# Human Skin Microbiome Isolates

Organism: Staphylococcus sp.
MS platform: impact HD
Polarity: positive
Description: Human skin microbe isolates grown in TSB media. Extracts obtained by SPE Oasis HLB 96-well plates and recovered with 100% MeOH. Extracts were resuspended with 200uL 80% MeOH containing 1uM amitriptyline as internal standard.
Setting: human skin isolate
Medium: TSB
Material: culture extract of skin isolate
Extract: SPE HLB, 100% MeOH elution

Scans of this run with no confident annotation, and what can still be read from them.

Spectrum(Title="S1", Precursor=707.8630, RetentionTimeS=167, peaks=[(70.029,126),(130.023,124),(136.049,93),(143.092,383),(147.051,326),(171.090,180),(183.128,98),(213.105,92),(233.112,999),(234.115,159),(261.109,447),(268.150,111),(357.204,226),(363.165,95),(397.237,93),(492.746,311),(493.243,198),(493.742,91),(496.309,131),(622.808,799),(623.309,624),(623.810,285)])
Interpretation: Small ions: 143.092 C5H11N4O+, 70.029 C3H4NO+. No confident formula. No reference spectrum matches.

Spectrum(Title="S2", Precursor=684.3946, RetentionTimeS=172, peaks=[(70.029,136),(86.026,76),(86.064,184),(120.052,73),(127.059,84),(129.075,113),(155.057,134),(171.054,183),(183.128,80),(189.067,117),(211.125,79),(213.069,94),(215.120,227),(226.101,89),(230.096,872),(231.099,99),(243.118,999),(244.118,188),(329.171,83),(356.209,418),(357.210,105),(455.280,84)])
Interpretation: Small ions: 70.029 C3H4NO+. No confident formula. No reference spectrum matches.

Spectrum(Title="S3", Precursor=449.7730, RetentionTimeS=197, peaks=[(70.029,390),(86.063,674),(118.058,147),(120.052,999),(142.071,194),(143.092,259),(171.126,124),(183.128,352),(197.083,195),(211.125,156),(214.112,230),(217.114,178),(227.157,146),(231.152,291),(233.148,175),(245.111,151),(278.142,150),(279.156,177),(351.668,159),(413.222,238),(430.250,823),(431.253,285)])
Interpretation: Small ions: 70.029 C3H4NO+. No confident formula. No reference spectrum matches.

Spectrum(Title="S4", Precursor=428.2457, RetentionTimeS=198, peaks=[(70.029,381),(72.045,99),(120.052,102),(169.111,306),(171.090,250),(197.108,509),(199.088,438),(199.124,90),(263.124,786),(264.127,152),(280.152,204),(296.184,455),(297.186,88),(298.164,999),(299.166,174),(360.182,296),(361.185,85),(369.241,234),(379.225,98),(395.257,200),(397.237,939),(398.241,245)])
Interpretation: Mass differences fit C5H8 to 360.182. Small ions: 70.029 C3H4NO+. No confident formula. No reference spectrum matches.

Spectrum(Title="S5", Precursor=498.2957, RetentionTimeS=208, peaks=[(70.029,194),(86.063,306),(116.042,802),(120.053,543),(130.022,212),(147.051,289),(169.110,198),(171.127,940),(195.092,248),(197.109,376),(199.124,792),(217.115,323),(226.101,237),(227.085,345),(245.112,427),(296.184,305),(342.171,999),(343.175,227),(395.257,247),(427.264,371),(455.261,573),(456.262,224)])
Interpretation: Small ions: 70.029 C3H4NO+. No confident formula. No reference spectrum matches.

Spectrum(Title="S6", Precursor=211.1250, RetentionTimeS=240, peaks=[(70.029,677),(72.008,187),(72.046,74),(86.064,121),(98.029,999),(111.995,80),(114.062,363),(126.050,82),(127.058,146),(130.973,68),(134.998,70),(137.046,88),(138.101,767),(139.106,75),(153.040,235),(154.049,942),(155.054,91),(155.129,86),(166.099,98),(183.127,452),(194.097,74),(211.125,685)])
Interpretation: No confident formula. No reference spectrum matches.

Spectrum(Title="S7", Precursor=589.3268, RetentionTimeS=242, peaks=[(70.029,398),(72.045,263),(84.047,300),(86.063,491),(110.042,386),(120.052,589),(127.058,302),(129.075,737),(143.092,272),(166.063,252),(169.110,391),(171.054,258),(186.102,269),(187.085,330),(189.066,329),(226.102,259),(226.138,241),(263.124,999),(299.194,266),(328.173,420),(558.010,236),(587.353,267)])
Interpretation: Small ions: 143.092 C5H11N4O+, 70.029 C3H4NO+. No confident formula. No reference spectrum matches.

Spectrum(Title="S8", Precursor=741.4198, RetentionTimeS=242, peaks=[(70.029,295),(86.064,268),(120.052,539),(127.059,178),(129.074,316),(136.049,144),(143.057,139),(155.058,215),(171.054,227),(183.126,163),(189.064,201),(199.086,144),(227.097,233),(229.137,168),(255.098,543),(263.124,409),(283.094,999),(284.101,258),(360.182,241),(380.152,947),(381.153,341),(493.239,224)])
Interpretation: No confident formula. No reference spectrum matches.

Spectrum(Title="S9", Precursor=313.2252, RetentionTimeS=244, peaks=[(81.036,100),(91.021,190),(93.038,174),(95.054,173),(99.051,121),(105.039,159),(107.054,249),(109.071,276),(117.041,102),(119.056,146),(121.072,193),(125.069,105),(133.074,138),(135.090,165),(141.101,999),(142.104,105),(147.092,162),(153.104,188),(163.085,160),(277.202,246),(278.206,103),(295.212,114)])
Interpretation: Small ions: 147.092 C9H11N2+. No confident formula. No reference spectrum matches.

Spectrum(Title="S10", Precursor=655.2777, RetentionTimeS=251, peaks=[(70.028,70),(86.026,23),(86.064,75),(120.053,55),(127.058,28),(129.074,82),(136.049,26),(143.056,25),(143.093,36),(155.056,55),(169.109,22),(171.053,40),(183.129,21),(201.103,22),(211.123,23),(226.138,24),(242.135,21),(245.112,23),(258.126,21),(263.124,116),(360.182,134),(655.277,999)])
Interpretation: Small ions: 143.093 C5H11N4O+, 70.028 C3H4NO+. No confident formula. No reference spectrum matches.

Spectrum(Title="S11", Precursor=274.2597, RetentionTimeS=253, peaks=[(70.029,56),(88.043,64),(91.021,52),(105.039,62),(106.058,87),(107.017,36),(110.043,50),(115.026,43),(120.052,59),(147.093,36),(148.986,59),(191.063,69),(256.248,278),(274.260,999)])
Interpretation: Mass differences fit H2O to 256.248. Small ions: 70.029 C3H4NO+. No confident formula. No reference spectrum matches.

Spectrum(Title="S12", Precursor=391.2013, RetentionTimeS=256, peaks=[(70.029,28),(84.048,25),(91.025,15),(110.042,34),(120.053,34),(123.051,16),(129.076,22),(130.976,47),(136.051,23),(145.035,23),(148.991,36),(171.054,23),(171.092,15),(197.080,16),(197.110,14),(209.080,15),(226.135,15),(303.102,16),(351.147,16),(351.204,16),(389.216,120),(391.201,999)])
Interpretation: Small ions: 171.092 C11H11N2+, 70.029 C3H4NO+. No confident formula. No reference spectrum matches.

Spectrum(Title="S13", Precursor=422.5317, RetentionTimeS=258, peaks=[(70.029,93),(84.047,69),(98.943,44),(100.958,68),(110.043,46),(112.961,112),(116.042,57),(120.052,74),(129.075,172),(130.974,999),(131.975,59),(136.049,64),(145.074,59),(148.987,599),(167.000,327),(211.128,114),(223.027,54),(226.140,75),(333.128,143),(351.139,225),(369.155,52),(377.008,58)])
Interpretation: Reads as inorganic or metal-containing ion.

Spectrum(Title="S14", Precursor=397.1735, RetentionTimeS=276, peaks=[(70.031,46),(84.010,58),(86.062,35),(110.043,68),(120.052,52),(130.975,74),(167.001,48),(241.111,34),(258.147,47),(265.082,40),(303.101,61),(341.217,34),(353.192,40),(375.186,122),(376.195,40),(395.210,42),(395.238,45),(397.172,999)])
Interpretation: Tentative composition C20H26N2NaO5+. A better scan would help confirm this.

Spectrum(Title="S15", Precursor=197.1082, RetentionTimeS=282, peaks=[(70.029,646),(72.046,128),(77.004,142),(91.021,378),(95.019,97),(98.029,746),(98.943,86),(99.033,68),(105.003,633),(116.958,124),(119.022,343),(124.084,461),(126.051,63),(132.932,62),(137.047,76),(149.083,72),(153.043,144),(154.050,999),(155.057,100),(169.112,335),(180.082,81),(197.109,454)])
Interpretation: Mass differences fit CO to 169.112. No confident formula. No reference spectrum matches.

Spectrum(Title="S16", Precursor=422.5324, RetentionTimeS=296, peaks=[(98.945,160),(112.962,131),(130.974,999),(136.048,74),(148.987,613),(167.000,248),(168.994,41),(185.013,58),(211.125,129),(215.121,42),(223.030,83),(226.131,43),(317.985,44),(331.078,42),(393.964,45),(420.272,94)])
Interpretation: Reads as inorganic or metal-containing ion.

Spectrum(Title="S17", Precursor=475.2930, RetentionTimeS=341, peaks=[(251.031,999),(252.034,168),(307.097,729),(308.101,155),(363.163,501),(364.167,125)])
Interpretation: Tentative composition C26H35N8O+. Another ion of the same compound would help confirm this. Much of the strong signal is not assigned to this ion.

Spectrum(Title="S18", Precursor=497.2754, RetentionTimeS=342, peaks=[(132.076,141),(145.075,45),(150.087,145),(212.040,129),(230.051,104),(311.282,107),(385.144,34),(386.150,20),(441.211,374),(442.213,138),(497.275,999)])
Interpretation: Tentative composition C26H34N8NaO+. A better scan would help confirm this.

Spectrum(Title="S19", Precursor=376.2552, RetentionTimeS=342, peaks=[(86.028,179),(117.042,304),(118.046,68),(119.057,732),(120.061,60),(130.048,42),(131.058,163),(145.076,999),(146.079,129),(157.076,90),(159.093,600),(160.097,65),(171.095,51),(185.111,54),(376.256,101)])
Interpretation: Small ions: 157.076 C10H9N2+, 145.076 C9H9N2+. No confident formula. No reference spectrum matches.

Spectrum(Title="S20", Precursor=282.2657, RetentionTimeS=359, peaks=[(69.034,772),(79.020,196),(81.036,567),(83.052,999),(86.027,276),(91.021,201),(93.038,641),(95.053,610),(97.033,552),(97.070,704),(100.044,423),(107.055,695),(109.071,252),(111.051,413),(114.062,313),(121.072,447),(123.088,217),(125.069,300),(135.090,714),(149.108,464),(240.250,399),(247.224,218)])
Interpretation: Small ions: 69.034 C4H5O+. No confident formula. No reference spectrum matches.

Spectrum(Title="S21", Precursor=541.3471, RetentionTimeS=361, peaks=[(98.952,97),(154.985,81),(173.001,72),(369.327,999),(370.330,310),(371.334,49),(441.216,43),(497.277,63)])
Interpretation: Tentative formulas, best first: C32H49N2O3S+, score 0.10. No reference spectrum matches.

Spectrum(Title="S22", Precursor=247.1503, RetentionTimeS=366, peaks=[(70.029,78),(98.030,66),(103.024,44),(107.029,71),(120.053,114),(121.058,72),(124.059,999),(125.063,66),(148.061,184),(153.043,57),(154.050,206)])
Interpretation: No confident formula. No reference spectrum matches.
